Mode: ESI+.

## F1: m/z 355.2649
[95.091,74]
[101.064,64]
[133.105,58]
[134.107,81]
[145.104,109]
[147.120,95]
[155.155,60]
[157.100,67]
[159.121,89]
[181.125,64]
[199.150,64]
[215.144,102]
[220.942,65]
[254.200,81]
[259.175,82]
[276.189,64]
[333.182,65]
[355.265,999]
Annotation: Composition C24H35O2+; not identified further. This scan alone may not settle the call. It comes off at 4.0 min.

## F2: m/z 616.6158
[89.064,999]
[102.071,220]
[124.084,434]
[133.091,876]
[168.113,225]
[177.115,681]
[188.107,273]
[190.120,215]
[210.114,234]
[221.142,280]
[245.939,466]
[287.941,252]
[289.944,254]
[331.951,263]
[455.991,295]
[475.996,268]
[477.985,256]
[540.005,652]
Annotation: Likely inorganic or metal-containing ion. This scan alone may not settle the call. Estimated probability 0.78. It comes off at 4.1 min.

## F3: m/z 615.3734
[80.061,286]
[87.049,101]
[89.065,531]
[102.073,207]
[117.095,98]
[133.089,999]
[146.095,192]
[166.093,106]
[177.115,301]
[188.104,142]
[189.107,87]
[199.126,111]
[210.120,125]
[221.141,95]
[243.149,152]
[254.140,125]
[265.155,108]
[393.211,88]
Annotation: Composition C32H55O11+; not identified further. This scan alone may not settle the call. Some main peaks are unassigned, so the spectrum may be mixed. It comes off at 4.1 min.

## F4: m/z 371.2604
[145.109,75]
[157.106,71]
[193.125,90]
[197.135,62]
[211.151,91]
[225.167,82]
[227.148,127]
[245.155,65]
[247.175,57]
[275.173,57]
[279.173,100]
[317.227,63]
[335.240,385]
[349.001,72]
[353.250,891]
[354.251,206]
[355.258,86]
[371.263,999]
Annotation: Ranked ion formulas (unconfirmed): C21H39O3S+ (score 0.26, explains 58%). Neutral losses: H2O to 353.250, 2 H2O to 335.240. It comes off at 4.2 min.

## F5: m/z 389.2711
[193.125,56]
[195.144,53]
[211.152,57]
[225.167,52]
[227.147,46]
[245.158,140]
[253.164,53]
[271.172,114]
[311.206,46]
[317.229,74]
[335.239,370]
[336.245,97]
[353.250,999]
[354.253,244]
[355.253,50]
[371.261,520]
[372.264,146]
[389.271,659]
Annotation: Likely 7-Ketodeoxycholic acid, CC(CCC(=O)O)C1CCC2C3C(=O)CC4CC(O)CCC4(C)C3CC(O)C12C (C24H38O5, [M+H-H2O]+). Class: Steroids and steroid derivatives. Estimated probability 0.71. It comes off at 4.2 min.
Peak formulas, by exact mass: 335.239 C24H31O+ | 353.250 C24H33O2+ | 371.261 C24H35O3+ | 389.271 C24H37O4+ (precursor)
Ranked candidates: 7-Ketodeoxycholic acid, CC(CCC(=O)O)C1CCC2C3C(=O)CC4CC(O)CCC4(C)C3CC(O)C12C as [M+H-H2O]+ 0.71 | CC(CCC(=O)O)C1CCC2C3=CCC4CC(O)CCC4(C)C3=CC(O)C21C as [M+H]+ 0.04 | none of these 0.25

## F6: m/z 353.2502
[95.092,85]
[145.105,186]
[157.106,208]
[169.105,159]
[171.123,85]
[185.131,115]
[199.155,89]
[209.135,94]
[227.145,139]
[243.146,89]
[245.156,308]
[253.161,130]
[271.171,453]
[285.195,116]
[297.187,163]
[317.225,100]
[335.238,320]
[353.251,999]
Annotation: Ranked ion formulas (unconfirmed): C21H37O2S+ (score 0.30, explains 68%). Neutral losses: H2O to 335.238, C4H8 to 297.187. It comes off at 4.2 min.

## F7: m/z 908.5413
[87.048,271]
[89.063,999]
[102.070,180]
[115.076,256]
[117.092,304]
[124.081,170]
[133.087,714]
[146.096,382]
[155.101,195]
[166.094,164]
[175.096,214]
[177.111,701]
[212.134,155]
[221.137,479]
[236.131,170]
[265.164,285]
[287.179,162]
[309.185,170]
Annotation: Best ion formula, uncertain: C48H78NO15+. This scan alone may not settle the call. Estimated probability 0.77. It comes off at 4.3 min.
Peak formulas, by exact mass: 115.076 C6H11O2+ | 117.092 C6H13O2+ | 133.087 C6H13O3+ | 146.096 C10H12N+ | 175.096 C8H15O4+ | 177.111 C8H17O4+ | 221.137 C10H21O5+ | 265.164 C12H25O6+ | 287.179 C22H23+ | 309.185 C21H25O2+

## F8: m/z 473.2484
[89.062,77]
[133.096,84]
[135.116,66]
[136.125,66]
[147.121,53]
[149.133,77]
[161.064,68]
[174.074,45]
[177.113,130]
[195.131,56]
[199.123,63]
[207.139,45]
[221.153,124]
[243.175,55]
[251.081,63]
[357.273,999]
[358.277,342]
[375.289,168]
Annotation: Low-mass fragments fit 149.133 C11H17+, 133.096 C5H13N2O2+. It comes off at 4.4 min.

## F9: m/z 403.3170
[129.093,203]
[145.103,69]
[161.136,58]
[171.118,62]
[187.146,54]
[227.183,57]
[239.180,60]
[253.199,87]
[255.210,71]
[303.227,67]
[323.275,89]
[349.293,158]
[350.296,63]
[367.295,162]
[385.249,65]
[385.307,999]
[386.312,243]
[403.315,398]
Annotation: Best ion formula, uncertain: C21H43N2O5+. Estimated probability 0.59. It comes off at 4.4 min.
Peak formulas, by exact mass: 171.118 C13H15+ | 255.210 C19H27+ | 303.227 C15H31N2O4+ | 349.293 C19H41O5+ | 367.295 C21H39N2O3+ | 385.307 C21H41N2O4+ | 403.315 C21H43N2O5+ (precursor)

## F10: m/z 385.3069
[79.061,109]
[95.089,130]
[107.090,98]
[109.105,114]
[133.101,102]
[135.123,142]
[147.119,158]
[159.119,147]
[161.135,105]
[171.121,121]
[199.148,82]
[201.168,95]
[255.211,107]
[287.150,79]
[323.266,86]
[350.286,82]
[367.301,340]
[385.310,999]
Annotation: Best ion formula, uncertain: C26H41O2+. This scan alone may not settle the call. It comes off at 4.5 min.

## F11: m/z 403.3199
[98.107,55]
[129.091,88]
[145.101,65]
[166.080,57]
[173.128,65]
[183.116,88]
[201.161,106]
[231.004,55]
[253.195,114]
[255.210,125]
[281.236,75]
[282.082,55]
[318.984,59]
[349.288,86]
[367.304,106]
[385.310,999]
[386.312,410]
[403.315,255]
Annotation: C26H43O3+; most likely C26H42O3 as [M+H]+. No structure assigned. Estimated probability 0.79. It comes off at 4.5 min.
Peak formulas, by exact mass: 129.091 C7H13O2+ | 145.101 C11H13+ | 183.116 C14H15+ | 255.210 C19H27+ | 349.288 C26H37+ | 385.310 C26H41O2+

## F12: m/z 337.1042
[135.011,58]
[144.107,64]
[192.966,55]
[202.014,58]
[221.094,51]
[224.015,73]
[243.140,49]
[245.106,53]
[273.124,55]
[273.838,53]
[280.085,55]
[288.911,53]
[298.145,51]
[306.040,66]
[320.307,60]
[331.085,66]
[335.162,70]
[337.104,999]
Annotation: Best ion formula, uncertain: C18H18NaO5+. This ion alone may not settle the call. It comes off at 4.5 min.

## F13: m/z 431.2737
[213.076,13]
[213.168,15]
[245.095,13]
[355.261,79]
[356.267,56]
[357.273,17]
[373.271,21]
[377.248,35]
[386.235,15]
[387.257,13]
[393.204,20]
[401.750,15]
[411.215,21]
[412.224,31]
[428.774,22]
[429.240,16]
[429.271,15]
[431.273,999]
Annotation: Best ion formula, uncertain: C24H40NaO5+. This scan alone may not settle the call. It comes off at 4.5 min.

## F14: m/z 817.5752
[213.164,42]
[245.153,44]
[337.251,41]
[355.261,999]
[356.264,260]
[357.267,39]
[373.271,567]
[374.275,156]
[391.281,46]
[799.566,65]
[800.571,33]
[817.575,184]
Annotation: Best ion formula, uncertain: C48H81O10+. Estimated probability 0.72. It comes off at 4.5 min.
Peak formulas, by exact mass: 213.164 C16H21+ | 245.153 C16H21O2+ | 337.251 C24H33O+ | 355.261 C24H35O2+ | 373.271 C24H37O3+ | 799.566 C48H79O9+ | 817.575 C48H81O10+ (precursor)
Ranked candidates for C24H40O5 [2M+H]+: cholic acid, CC(CCC(=O)O)C1CCC2C3C(O)CC4CC(O)CCC4(C)C3CC(O)C12C 0.30 | none of these 0.70

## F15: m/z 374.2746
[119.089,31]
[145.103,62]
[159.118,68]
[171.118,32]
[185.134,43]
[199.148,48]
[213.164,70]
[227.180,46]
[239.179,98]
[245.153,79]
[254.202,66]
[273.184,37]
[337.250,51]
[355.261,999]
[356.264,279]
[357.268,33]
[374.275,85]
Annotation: No confident match or formula. It comes off at 4.5 min.

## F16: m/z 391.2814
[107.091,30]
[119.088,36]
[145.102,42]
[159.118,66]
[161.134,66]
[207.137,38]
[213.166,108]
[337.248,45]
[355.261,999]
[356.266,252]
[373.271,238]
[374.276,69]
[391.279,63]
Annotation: C24H39O4+; most likely C24H38O4 as [M+H]+. No structure assigned. This scan alone may not settle the call. Estimated probability 0.76. It comes off at 4.6 min.
Peak formulas, by exact mass: 145.102 C11H13+ | 355.261 C24H35O2+ | 373.271 C24H37O3+

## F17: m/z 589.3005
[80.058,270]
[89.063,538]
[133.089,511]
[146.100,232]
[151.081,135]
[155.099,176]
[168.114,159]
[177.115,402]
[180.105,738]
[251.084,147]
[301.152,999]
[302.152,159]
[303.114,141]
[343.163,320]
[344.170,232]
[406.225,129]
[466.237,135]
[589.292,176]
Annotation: C33H41N4O6+; most likely C33H40N4O6 as [M+H]+. No structure assigned. This scan alone may not settle the call. Estimated probability 0.86. It comes off at 4.6 min.
Peak formulas, by exact mass: 168.114 C8H14N3O+ | 251.084 C20H11+ | 301.152 C12H21N4O5+ | 303.114 C19H15N2O2+
Ranked candidates for C33H40N4O6 [M+H]+: C=CC1=C(C)C(CC2=NC(=Cc3[nH]c(CC4NC(=O)C(C)=C4CC)c(C)c3CCC(=O)O)C(CCC(=O)O)=C2C)NC1=O 0.33 | none of these 0.67

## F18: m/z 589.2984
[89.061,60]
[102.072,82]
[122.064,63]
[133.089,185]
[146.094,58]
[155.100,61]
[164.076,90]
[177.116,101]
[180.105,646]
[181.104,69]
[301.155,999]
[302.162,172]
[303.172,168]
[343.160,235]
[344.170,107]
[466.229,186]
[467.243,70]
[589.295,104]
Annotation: C33H41N4O6+; most likely C33H40N4O6 as [M+H]+. No structure assigned. Class: Tetrapyrroles and derivatives. Estimated probability 0.89. It comes off at 4.6 min.
Peak formulas, by exact mass: 301.155 C17H21N2O3+ | 343.160 C14H23N4O6+ | 589.295 C33H41N4O6+ (precursor)
Ranked candidates for C33H40N4O6 [M+H]+: C=CC1=C(C)C(Cc2[nH]c(Cc3[nH]c(CC4NC(=O)C(C)=C4C=C)c(C)c3CCC(=O)O)c(CCC(=O)O)c2C)NC1=O 0.22 | CCC1=C(C)C(=O)NC1=Cc1[nH]c(Cc2[nH]c(C=C3NC(=O)C(C)=C3CC)c(C)c2CCC(=O)O)c(CCC(=O)O)c1C 0.03 | C=CC1=C(C)C(Cc2[nH]c(Cc3[nH]c(CC4NC(=O)C(C=C)=C4C)c(C)c3CCC(=O)O)c(CCC(=O)O)c2C)NC1=O (in silico) 0.03 | none of these 0.72

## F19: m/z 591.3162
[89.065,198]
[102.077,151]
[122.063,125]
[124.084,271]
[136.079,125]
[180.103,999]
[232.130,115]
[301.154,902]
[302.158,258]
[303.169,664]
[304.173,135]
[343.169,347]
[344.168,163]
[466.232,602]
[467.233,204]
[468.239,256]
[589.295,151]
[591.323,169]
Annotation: Best ion formula, uncertain: C33H43N4O6+. Estimated probability 0.59. It comes off at 4.7 min.
Peak formulas, by exact mass: 180.103 C10H14NO2+ | 232.130 C9H18N3O4+ | 301.154 C17H21N2O3+ | 303.169 C17H23N2O3+ | 343.169 C24H23O2+ | 466.232 C26H32N3O5+ | 468.239 C27H34NO6+ | 591.323 C33H43N4O6+ (precursor)

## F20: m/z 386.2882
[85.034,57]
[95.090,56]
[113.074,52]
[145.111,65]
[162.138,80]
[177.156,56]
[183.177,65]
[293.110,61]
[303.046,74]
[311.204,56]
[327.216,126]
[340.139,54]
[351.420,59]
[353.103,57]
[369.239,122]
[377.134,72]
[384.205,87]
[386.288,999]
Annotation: Best ion formula, uncertain: C21H40NO5+. This scan alone may not settle the call. It comes off at 4.7 min.

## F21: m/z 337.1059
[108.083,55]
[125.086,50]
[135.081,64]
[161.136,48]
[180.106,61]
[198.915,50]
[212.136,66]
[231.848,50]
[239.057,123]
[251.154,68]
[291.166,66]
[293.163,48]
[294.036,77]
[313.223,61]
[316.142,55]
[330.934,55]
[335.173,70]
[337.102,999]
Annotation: Composition C18H18NaO5+; not identified further. This ion alone may not settle the call. It comes off at 4.7 min.

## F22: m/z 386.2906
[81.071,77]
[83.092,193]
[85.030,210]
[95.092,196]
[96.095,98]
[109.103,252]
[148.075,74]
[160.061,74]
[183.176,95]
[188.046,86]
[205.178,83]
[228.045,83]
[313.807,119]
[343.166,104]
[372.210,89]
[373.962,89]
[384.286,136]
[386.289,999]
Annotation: Best ion formula, uncertain: C21H40NO5+. This scan alone may not settle the call. Some main peaks are unassigned, so the spectrum may be mixed. It comes off at 4.7 min.

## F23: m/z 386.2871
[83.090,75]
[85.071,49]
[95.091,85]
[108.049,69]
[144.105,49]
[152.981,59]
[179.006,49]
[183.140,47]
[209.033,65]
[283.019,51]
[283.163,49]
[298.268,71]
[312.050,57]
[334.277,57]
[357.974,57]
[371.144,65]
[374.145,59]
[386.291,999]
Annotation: Best ion formula, uncertain: C21H40NO5+. This scan alone may not settle the call. It comes off at 4.8 min.

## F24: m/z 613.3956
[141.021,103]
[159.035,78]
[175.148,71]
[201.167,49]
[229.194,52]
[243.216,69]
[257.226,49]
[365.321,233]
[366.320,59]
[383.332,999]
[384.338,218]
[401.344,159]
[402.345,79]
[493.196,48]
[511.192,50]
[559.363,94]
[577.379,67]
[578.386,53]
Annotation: Tentatively cholestane-3,7,12,25-tetrol-3-glucuronide, CC(CCCC(C)(C)O)C1CCC2C3C(O)CC4CC(OC5OC(C(=O)O)C(O)C(O)C5O)CCC4(C)C3CC(O)C12C or a related isomer (C33H56O10, [M+H]+). Estimated probability 0.51. It comes off at 4.8 min.
Peak formulas, by exact mass: 175.148 C13H19+ | 229.194 C17H25+ | 257.226 C19H29+ | 383.332 C27H43O+ | 401.344 C27H45O2+ | 559.363 C33H51O7+
Ranked candidates for C33H56O10 [M+H]+: cholestane-3,7,12,25-tetrol-3-glucuronide, CC(CCCC(C)(C)O)C1CCC2C3C(O)CC4CC(OC5OC(C(=O)O)C(O)C(O)C5O)CCC4(C)C3CC(O)C12C 0.20 | none of these 0.80

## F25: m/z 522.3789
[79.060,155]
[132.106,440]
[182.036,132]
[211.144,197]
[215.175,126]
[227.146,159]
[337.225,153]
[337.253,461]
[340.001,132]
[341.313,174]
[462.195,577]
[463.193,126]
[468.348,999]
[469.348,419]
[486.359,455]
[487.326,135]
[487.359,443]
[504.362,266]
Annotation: Composition C30H52NO6+; not identified further. Some main peaks are unassigned, so the spectrum may be mixed. It comes off at 4.8 min.

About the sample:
Organism: Homo sapiens
Acquired on: impact
Study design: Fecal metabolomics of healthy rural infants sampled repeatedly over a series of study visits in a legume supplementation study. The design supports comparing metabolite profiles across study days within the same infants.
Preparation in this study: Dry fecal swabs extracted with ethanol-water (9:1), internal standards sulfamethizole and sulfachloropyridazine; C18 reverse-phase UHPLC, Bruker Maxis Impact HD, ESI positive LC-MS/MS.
Time: day 6
Extract: ethanol-water (9:1)
Clinical group: healthy
Material: feces
Method: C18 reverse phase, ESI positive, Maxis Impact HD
Title: Malawi Legume Study
